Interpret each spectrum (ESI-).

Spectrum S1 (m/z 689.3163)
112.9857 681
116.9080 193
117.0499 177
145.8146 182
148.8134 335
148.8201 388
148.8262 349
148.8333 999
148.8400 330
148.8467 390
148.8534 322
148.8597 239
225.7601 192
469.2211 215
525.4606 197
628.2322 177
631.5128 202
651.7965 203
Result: Tentative composition C34H50NaO13-. Another ion of the same compound would help confirm this. Much of the strong signal is not assigned to this ion. It comes off at 292 s. Collision energy 30.

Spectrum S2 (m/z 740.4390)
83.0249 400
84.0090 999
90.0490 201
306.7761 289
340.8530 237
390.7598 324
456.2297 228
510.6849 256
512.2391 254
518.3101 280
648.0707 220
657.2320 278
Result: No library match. Formula: undetermined. It comes off at 295 s. Collision energy 30.

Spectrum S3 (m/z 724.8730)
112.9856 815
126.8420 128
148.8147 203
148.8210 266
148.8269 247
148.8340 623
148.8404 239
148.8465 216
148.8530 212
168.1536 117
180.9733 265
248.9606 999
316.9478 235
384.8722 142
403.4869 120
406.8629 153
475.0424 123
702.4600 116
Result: Likely salt cluster ion: C11H7O18F6Na8-. Estimated probability 0.84. It comes off at 285 s. Collision energy 30.

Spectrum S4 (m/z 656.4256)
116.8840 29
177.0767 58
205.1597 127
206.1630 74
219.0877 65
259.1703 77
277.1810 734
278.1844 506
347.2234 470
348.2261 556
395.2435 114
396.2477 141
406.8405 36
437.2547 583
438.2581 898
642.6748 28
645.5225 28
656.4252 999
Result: Composition C39H59O8-; not identified further. The selected precursor is its M+1 isotope peak. It comes off at 289 s. Collision energy 30.

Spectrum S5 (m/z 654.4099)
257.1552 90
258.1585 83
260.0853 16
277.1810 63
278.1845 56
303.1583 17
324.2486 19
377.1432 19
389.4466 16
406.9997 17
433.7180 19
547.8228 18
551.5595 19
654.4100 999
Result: Tentative composition C39H57O8-. The selected precursor is its M+1 isotope peak. It comes off at 283 s. Collision energy 30.

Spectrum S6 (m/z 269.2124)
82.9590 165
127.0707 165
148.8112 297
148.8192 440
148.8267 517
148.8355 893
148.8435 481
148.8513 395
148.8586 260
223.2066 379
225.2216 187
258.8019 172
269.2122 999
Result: Likely inorganic or metal-containing ion. Estimated probability 0.80. It comes off at 294 s. Collision energy 30.

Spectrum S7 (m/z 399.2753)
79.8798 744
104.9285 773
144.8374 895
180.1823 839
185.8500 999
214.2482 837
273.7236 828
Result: Tentative composition C22H39O6-. A better scan would help confirm this. Much of the strong signal is not assigned to this ion. It comes off at 292 s. Collision energy 30.

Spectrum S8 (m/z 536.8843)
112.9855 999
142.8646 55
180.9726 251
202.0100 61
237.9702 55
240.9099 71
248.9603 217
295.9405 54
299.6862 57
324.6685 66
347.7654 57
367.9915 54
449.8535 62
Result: Likely inorganic or metal-containing ion. Estimated probability 0.80. It comes off at 284 s. Collision energy 30.

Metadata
Source: Helicoverpa armigera
Acquired on: Thermo Fusion Tribrid Orbitrap
Preparation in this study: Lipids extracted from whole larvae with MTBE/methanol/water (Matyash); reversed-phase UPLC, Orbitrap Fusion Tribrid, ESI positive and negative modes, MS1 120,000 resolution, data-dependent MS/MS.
Medium: artificial diet
Treatment: artificial diet (control)
Method: negative mode
Time: mid response (12-24 h)
Material: whole larvae
Dataset: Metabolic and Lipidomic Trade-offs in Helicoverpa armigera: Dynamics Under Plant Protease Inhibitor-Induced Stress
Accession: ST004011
